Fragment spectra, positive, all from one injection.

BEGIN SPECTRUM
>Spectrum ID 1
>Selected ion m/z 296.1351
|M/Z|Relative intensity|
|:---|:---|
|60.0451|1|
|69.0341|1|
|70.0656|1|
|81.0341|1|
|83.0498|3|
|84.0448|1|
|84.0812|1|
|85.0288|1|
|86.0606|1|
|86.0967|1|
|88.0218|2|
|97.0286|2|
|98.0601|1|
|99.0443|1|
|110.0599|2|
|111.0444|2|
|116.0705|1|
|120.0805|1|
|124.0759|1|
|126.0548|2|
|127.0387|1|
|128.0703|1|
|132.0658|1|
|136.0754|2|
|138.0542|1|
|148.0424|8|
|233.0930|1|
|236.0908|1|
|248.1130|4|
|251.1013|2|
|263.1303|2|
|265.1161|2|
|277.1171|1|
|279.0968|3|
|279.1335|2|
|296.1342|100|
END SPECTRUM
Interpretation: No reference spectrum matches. No confident formula. Low-mass fragments fit 132.0658 C5H10NO3+, 124.0759 C7H10NO+, 116.0705 C5H10NO2+, 99.0443 C5H7O2+, 98.0601 C5H8NO+, 86.0967 C5H12N+, 86.0606 C4H8NO+, 85.0288 C4H5O2+, 84.0812 C5H10N+, 84.0448 C4H6NO+, 83.0498 C5H7O+, 81.0341 C5H5O+, 70.0656 C4H8N+, 69.0341 C4H5O+, 60.0451 C2H6NO+. Commonly read as 86.0967 (leucine or isoleucine immonium), 84.0448 (glutamate or glutamine fragment), 70.0656 (proline immonium), though other structures fit. Elutes at 108 s.

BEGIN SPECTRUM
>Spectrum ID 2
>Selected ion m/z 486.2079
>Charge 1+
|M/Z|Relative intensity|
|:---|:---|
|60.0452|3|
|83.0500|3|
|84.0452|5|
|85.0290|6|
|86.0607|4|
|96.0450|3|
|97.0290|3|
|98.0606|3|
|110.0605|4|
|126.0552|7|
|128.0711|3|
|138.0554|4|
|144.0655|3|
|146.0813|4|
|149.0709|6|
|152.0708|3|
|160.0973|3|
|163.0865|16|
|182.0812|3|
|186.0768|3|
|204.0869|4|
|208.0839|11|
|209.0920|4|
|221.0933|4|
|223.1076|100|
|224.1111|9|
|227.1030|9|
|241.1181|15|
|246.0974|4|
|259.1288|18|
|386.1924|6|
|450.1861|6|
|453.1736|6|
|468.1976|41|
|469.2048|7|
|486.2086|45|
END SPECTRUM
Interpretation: Ion formula probably C21H32N3O10+. Elutes at 114 s.
Peaks: 84.0452 = C4H6NO+ | 85.0290 = C4H5O2+ | 86.0607 = C4H8NO+ | 110.0605 = C6H8NO+ | 126.0552 = C6H8NO2+ | 149.0709 = C8H9N2O+ | 163.0865 = C9H11N2O+ | 223.1076 = C11H15N2O3+ | 227.1030 = C10H15N2O4+ | 241.1181 = C11H17N2O4+ | 259.1288 = C11H19N2O5+ | 386.1924 = C17H28N3O7+ | 468.1976 = C21H30N3O9+ | 486.2086 = C21H32N3O10+ precursor

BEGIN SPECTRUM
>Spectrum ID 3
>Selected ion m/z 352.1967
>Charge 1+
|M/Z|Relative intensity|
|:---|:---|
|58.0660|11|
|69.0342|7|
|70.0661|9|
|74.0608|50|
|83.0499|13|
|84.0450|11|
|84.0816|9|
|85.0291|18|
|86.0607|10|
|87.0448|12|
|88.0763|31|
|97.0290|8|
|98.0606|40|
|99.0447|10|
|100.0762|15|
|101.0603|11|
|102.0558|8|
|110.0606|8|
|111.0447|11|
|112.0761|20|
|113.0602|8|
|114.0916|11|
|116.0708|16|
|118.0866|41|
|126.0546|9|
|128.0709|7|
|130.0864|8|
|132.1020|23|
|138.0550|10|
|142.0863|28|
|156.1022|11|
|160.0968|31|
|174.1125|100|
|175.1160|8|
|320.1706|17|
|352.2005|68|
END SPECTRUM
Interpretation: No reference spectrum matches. Ranked ion formulas (unconfirmed): C15H30NO8+, score 0.89. If C15H30NO8+: fragments: 320.1706 C14H26NO7+, 174.1125 C8H16NO3+, 160.0968 C7H14NO3+, 156.1022 C8H14NO2+, 113.0602 C6H9O2+, 111.0447 C6H7O2+, 101.0603 C5H9O2+, 99.0447 C5H7O2+, 97.0290 C5H5O2+, 87.0448 C4H7O2+, 85.0291 C4H5O2+, 83.0499 C5H7O+, 69.0342 C4H5O+. Losses from the precursor: CH4O to 320.1706. Elutes at 112 s.

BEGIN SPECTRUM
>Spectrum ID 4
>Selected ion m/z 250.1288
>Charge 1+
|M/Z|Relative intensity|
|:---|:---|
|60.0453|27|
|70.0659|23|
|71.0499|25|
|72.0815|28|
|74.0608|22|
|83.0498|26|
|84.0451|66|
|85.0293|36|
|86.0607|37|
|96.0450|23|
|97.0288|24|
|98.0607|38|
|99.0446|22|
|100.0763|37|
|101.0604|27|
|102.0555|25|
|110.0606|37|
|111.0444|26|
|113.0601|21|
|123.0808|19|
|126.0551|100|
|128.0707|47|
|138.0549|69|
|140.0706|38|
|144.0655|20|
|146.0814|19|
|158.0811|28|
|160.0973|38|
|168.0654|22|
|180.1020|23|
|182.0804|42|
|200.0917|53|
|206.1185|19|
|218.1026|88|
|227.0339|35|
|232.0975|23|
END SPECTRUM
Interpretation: Ion C10H20NO6+, likely [M+H]+ of C10H19NO6; structure open. Class: Organooxygen compounds. Elutes at 116 s.
Peaks: 60.0453 = C2H6NO+ | 70.0659 = C4H8N+ | 71.0499 = C4H7O+ | 72.0815 = C4H10N+ | 74.0608 = C3H8NO+ | 83.0498 = C5H7O+ | 84.0451 = C4H6NO+ | 85.0293 = C4H5O2+ | 86.0607 = C4H8NO+ | 96.0450 = C5H6NO+ | 97.0288 = C5H5O2+ | 98.0607 = C5H8NO+ | 99.0446 = C5H7O2+ | 100.0763 = C5H10NO+ | 101.0604 = C5H9O2+ | 102.0555 = C4H8NO2+ | 110.0606 = C6H8NO+ | 111.0444 = C6H7O2+ | 113.0601 = C6H9O2+ | 126.0551 = C6H8NO2+ | 128.0707 = C6H10NO2+ | 138.0549 = C7H8NO2+ | 140.0706 = C7H10NO2+ | 144.0655 = C6H10NO3+ | 146.0814 = C6H12NO3+ | 158.0811 = C7H12NO3+ | 160.0973 = C7H14NO3+ | 168.0654 = C8H10NO3+ | 200.0917 = C9H14NO4+ | 218.1026 = C9H16NO5+

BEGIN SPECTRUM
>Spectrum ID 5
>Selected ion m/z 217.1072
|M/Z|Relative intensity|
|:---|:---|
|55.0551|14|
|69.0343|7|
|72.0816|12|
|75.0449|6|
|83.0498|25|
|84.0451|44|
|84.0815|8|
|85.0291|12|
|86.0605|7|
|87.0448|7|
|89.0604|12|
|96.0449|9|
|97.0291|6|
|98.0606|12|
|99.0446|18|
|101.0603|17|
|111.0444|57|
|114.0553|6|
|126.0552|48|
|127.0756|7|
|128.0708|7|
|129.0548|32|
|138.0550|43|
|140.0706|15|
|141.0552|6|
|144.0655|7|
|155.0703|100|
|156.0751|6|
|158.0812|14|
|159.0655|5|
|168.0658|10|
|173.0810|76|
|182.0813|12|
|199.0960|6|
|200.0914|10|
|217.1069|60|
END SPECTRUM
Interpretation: Ion formula probably C10H17O5+. Elutes at 116 s.
Candidates, with the chance of each: Lactone G (AA-DEG), O=C1CCCCC(=O)OCCOCCO1 as [M+H]+ (0.34) | bis(2-hydroxyethyl) hexanedioate, O=C(CCCCC(=O)OCCO)OCCO as [M+H-H2O]+ (0.03) | not listed (0.63)
Peaks: 55.0551 = C4H7+ | 69.0343 = C4H5O+ | 75.0449 = C3H7O2+ | 83.0498 = C5H7O+ | 85.0291 = C4H5O2+ | 87.0448 = C4H7O2+ | 89.0604 = C4H9O2+ | 97.0291 = C5H5O2+ | 99.0446 = C5H7O2+ | 101.0603 = C5H9O2+ | 111.0444 = C6H7O2+ | 127.0756 = C7H11O2+ | 129.0548 = C6H9O3+ | 141.0552 = C7H9O3+ | 155.0703 = C8H11O3+ | 159.0655 = C7H11O4+ | 173.0810 = C8H13O4+ | 217.1069 = C10H17O5+ precursor

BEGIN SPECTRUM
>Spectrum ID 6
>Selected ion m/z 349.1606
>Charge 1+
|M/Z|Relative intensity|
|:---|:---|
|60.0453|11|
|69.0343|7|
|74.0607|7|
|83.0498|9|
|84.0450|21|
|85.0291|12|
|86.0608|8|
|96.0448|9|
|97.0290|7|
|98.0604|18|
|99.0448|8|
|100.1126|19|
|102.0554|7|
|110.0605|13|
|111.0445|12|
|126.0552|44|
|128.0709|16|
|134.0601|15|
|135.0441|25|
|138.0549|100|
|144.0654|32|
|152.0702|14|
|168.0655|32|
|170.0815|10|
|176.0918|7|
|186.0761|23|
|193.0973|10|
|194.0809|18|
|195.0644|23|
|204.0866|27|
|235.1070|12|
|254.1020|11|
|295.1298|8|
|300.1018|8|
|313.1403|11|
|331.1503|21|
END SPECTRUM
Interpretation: Ion C14H25N2O8+, likely [M+H]+ of C14H24N2O8; structure open. Elutes at 110 s.
Peaks: 60.0453 = C2H6NO+ | 69.0343 = C4H5O+ | 74.0607 = C3H8NO+ | 83.0498 = C5H7O+ | 84.0450 = C4H6NO+ | 85.0291 = C4H5O2+ | 86.0608 = C4H8NO+ | 96.0448 = C5H6NO+ | 97.0290 = C5H5O2+ | 98.0604 = C5H8NO+ | 99.0448 = C5H7O2+ | 100.1126 = C6H14N+ | 102.0554 = C4H8NO2+ | 110.0605 = C6H8NO+ | 111.0445 = C6H7O2+ | 126.0552 = C6H8NO2+ | 128.0709 = C6H10NO2+ | 134.0601 = C8H8NO+ | 135.0441 = C8H7O2+ | 138.0549 = C7H8NO2+ | 144.0654 = C6H10NO3+ | 152.0702 = C8H10NO2+ | 168.0655 = C8H10NO3+ | 170.0815 = C8H12NO3+ | 176.0918 = C7H14NO4+ | 186.0761 = C8H12NO4+ | 204.0866 = C8H14NO5+ | 295.1298 = C14H19N2O5+ | 313.1403 = C14H21N2O6+ | 331.1503 = C14H23N2O7+

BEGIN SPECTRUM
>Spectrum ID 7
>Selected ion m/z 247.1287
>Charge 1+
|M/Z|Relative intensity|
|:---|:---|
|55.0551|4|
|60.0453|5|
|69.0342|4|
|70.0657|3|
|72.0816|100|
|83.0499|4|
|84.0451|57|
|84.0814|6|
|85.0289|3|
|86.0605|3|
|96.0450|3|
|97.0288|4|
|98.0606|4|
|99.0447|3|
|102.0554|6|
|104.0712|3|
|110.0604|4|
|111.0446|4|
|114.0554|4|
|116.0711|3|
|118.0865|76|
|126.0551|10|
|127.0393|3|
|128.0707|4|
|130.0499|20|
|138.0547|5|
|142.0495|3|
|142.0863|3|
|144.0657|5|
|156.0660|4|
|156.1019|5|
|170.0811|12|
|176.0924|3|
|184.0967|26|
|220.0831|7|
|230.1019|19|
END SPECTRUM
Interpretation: Tentatively gamma-glutamylvaline, CC(C)C(NC(=O)CCC(N)C(=O)O)C(=O)O (C10H18N2O5, [M+H]+). Class: Carboxylic acids and derivatives. Elutes at 110 s.
Candidates for C10H18N2O5 [M+H]+, with the chance of each: gamma-glutamylvaline, CC(C)C(NC(=O)CCC(N)C(=O)O)C(=O)O (0.68) | 2-amino-5-[[(1S)-1-carboxybutyl]amino]-5-oxopentanoic acid, CCCC(NC(=O)CCC(N)C(=O)O)C(=O)O (0.04) | not listed (0.28)
Peaks: 55.0551 = C4H7+ | 60.0453 = C2H6NO+ | 72.0816 = C4H10N+ | 83.0499 = C5H7O+ | 84.0451 = C4H6NO+ | 84.0814 = C5H10N+ | 97.0288 = C5H5O2+ | 102.0554 = C4H8NO2+ | 114.0554 = C5H8NO2+ | 118.0865 = C5H12NO2+ | 126.0551 = C6H8NO2+ | 128.0707 = C6H10NO2+ | 130.0499 = C5H8NO3+ | 138.0547 = C7H8NO2+ | 144.0657 = C6H10NO3+ | 156.0660 = C7H10NO3+ | 156.1019 = C8H14NO2+ | 170.0811 = C8H12NO3+ | 184.0967 = C9H14NO3+

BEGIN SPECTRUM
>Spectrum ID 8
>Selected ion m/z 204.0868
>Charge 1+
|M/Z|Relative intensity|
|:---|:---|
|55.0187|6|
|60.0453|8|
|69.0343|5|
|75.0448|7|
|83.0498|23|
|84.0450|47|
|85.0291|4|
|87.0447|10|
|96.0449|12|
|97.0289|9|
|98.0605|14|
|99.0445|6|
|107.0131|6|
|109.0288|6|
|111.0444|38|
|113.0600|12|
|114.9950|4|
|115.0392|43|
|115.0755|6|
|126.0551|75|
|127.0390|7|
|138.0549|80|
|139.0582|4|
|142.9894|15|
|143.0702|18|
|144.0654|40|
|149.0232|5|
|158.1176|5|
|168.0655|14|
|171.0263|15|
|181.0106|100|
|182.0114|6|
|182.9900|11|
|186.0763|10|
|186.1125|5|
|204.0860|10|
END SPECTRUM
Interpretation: Ion formula C8H14NO5+; adduct and structure open. Class: Organooxygen compounds. Elutes at 111 s.
Peaks: 55.0187 = C3H3O+ | 60.0453 = C2H6NO+ | 69.0343 = C4H5O+ | 75.0448 = C3H7O2+ | 83.0498 = C5H7O+ | 84.0450 = C4H6NO+ | 85.0291 = C4H5O2+ | 87.0447 = C4H7O2+ | 96.0449 = C5H6NO+ | 97.0289 = C5H5O2+ | 98.0605 = C5H8NO+ | 99.0445 = C5H7O2+ | 109.0288 = C6H5O2+ | 111.0444 = C6H7O2+ | 113.0600 = C6H9O2+ | 115.0392 = C5H7O3+ | 115.0755 = C6H11O2+ | 126.0551 = C6H8NO2+ | 127.0390 = C6H7O3+ | 138.0549 = C7H8NO2+ | 143.0702 = C7H11O3+ | 144.0654 = C6H10NO3+ | 168.0655 = C8H10NO3+ | 186.0763 = C8H12NO4+ | 204.0860 = C8H14NO5+ precursor

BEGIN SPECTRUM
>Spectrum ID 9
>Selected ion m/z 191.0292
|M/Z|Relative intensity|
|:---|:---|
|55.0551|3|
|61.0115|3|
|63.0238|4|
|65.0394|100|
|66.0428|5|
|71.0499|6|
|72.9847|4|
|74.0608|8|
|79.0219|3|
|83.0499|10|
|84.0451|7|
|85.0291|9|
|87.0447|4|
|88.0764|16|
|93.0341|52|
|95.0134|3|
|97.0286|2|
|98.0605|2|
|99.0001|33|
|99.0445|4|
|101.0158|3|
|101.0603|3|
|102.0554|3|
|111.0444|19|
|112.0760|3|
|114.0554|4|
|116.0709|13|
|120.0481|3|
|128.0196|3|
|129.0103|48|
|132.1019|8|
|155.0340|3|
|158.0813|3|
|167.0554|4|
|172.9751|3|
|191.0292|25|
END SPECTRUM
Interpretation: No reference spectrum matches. No confident formula. Elutes at 109 s.

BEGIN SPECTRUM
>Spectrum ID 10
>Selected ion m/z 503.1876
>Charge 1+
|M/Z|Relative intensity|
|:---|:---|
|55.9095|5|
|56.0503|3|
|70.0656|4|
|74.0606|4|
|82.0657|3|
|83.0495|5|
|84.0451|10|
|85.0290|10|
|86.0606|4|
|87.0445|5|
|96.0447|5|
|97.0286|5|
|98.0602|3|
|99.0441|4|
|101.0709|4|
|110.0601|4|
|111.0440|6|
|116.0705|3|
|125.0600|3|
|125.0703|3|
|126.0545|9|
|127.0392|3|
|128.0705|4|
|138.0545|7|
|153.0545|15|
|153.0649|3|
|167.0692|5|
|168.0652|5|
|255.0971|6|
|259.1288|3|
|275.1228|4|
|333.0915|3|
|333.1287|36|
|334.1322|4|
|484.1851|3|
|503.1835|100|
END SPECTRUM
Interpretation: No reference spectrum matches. No confident formula. Low-mass fragments fit 127.0392 C6H7O3+, 125.0600 C7H9O2+, 116.0705 C5H10NO2+, 110.0601 C6H8NO+, 101.0709 C4H9N2O+, 99.0441 C5H7O2+, 98.0602 C5H8NO+, 97.0286 C5H5O2+, 96.0447 C5H6NO+, 87.0445 C4H7O2+, 86.0606 C4H8NO+, 85.0290 C4H5O2+, 84.0451 C4H6NO+, 83.0495 C5H7O+, 82.0657 C5H8N+, 74.0606 C3H8NO+, 70.0656 C4H8N+. Commonly read as 84.0451 (glutamate or glutamine fragment), though other structures fit. Elutes at 108 s.

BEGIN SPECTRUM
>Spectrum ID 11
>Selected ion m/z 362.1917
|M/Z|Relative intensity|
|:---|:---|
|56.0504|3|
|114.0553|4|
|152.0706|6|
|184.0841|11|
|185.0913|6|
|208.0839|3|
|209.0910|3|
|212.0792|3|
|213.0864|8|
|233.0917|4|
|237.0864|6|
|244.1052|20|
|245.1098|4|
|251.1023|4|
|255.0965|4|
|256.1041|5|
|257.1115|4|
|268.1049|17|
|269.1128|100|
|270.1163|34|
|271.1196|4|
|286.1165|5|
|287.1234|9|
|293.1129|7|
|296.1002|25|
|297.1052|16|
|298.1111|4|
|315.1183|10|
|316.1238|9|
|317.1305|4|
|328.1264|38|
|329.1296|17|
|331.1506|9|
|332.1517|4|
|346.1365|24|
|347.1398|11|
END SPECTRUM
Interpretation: Likely calcium adduct ion: CaC15H34N2O3S+. Elutes at 113 s.

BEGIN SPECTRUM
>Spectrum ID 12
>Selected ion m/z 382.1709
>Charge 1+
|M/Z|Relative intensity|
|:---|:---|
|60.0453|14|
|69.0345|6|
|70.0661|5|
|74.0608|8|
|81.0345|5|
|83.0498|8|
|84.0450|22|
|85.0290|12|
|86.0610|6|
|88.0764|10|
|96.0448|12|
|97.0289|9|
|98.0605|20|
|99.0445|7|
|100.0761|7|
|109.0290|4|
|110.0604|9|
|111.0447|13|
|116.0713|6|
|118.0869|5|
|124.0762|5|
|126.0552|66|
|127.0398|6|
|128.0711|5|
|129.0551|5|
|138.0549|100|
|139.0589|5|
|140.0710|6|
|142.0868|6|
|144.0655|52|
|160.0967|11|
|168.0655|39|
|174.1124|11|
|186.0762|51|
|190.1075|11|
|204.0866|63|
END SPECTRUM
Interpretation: Tentatively alpha-Fucp-(1->3)-GlcpNAcOMe, COC1OC(CO)C(O)C(OC2OC(C)C(O)C(O)C2O)C1NC(C)=O or a related isomer (C15H27NO10, [M+H]+). Class: Organooxygen compounds. Elutes at 114 s.
Peaks: 60.0453 = C2H6NO+ | 69.0345 = C4H5O+ | 70.0661 = C4H8N+ | 74.0608 = C3H8NO+ | 81.0345 = C5H5O+ | 83.0498 = C5H7O+ | 84.0450 = C4H6NO+ | 85.0290 = C4H5O2+ | 86.0610 = C4H8NO+ | 88.0764 = C4H10NO+ | 96.0448 = C5H6NO+ | 97.0289 = C5H5O2+ | 98.0605 = C5H8NO+ | 99.0445 = C5H7O2+ | 100.0761 = C5H10NO+ | 109.0290 = C6H5O2+ | 110.0604 = C6H8NO+ | 111.0447 = C6H7O2+ | 116.0713 = C5H10NO2+ | 118.0869 = C5H12NO2+ | 124.0762 = C7H10NO+ | 126.0552 = C6H8NO2+ | 127.0398 = C6H7O3+ | 128.0711 = C6H10NO2+ | 129.0551 = C6H9O3+ | 138.0549 = C7H8NO2+ | 140.0710 = C7H10NO2+ | 142.0868 = C7H12NO2+ | 144.0655 = C6H10NO3+ | 160.0967 = C7H14NO3+ | 168.0655 = C8H10NO3+ | 174.1124 = C8H16NO3+ | 186.0762 = C8H12NO4+ | 190.1075 = C8H16NO4+ | 204.0866 = C8H14NO5+

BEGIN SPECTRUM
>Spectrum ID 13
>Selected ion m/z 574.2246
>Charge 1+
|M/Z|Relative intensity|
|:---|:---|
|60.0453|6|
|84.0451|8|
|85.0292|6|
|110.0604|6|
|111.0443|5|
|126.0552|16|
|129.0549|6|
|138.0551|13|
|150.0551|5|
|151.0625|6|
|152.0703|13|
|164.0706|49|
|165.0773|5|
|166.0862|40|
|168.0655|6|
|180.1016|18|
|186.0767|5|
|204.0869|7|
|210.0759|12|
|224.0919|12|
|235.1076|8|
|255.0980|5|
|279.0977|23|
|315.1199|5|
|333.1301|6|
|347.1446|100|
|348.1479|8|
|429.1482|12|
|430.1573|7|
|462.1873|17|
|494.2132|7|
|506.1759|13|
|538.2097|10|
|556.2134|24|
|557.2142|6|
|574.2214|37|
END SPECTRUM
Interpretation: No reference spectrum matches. No confident formula. Low-mass fragments fit 138.0551 C7H8NO2+, 129.0549 C6H9O3+, 126.0552 C6H8NO2+, 111.0443 C6H7O2+, 110.0604 C6H8NO+, 85.0292 C4H5O2+, 84.0451 C4H6NO+. Elutes at 111 s.

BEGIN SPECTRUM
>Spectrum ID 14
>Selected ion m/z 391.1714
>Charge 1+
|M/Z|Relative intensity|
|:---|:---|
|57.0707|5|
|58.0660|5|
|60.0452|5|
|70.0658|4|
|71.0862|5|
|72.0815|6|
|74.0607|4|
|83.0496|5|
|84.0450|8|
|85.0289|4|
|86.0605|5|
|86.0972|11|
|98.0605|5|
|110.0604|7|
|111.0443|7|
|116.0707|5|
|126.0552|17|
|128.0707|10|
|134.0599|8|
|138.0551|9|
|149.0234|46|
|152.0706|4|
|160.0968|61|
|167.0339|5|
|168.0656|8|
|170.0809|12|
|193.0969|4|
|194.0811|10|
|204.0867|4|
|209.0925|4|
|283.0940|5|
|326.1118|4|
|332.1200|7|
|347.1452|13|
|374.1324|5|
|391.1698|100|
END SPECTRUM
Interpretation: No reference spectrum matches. Ranked ion formulas (unconfirmed): C16H27N2O9+, score 0.68. If C16H27N2O9+: fragment formulas: 347.1452 C14H23N2O8+, 209.0925 C10H13N2O3+, 204.0867 C8H14NO5+, 194.0811 C10H12NO3+, 193.0969 C10H13N2O2+, 170.0809 C8H12NO3+, 168.0656 C8H10NO3+, 167.0339 C8H7O4+, 160.0968 C7H14NO3+, 152.0706 C8H10NO2+, 149.0234 C8H5O3+, 138.0551 C7H8NO2+, 134.0599 C8H8NO+, 128.0707 C6H10NO2+, 126.0552 C6H8NO2+, 116.0707 C5H10NO2+, 111.0443 C6H7O2+, 110.0604 C6H8NO+, 98.0605 C5H8NO+, 86.0972 C5H12N+, 86.0605 C4H8NO+, 85.0289 C4H5O2+, 84.0450 C4H6NO+, 83.0496 C5H7O+, 74.0607 C3H8NO+, 72.0815 C4H10N+, 71.0862 C5H11+, 70.0658 C4H8N+, 60.0452 C2H6NO+, 58.0660 C3H8N+, 57.0707 C4H9+. Elutes at 117 s.

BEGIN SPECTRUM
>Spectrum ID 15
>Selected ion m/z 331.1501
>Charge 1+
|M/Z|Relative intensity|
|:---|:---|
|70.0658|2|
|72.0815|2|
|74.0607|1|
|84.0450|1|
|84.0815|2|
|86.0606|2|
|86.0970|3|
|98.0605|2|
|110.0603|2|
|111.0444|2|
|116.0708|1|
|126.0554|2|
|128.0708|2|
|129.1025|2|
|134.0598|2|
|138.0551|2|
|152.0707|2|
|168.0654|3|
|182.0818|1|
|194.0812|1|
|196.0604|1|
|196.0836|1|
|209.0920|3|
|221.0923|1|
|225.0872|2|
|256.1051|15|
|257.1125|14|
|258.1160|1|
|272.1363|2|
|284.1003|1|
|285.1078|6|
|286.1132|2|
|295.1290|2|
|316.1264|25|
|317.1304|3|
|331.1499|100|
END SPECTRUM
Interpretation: Ion C14H23N2O7+, likely [M+H]+ of C14H22N2O7; structure open. Elutes at 112 s.

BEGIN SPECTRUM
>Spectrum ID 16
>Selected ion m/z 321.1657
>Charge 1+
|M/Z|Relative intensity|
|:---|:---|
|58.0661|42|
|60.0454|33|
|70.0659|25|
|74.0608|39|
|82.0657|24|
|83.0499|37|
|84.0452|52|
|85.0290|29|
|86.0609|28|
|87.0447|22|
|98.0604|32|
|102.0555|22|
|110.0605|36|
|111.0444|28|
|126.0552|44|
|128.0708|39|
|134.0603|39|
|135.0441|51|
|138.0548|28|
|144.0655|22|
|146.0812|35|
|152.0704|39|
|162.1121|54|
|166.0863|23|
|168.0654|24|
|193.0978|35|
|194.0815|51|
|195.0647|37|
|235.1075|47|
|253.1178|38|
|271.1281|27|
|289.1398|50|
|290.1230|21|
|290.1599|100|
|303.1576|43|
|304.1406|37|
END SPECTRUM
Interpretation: Ion C13H25N2O7+, likely [M+H]+ of C13H24N2O7; structure open. Elutes at 115 s.
Peaks: 58.0661 = C3H8N+ | 60.0454 = C2H6NO+ | 70.0659 = C4H8N+ | 74.0608 = C3H8NO+ | 82.0657 = C5H8N+ | 83.0499 = C5H7O+ | 84.0452 = C4H6NO+ | 85.0290 = C4H5O2+ | 86.0609 = C4H8NO+ | 87.0447 = C4H7O2+ | 98.0604 = C5H8NO+ | 102.0555 = C4H8NO2+ | 110.0605 = C6H8NO+ | 111.0444 = C6H7O2+ | 126.0552 = C6H8NO2+ | 128.0708 = C6H10NO2+ | 134.0603 = C8H8NO+ | 135.0441 = C8H7O2+ | 138.0548 = C7H8NO2+ | 144.0655 = C6H10NO3+ | 146.0812 = C6H12NO3+ | 152.0704 = C8H10NO2+ | 162.1121 = C7H16NO3+ | 166.0863 = C9H12NO2+ | 168.0654 = C8H10NO3+ | 193.0978 = C10H13N2O2+ | 194.0815 = C10H12NO3+ | 235.1075 = C12H15N2O3+ | 289.1398 = C12H21N2O6+ | 304.1406 = C13H22NO7+

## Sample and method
Listed for the study as a whole: Synechococcus, environmental samples
MS platform: Q Exactive
Sample: method: Pos mode, MS2
Project: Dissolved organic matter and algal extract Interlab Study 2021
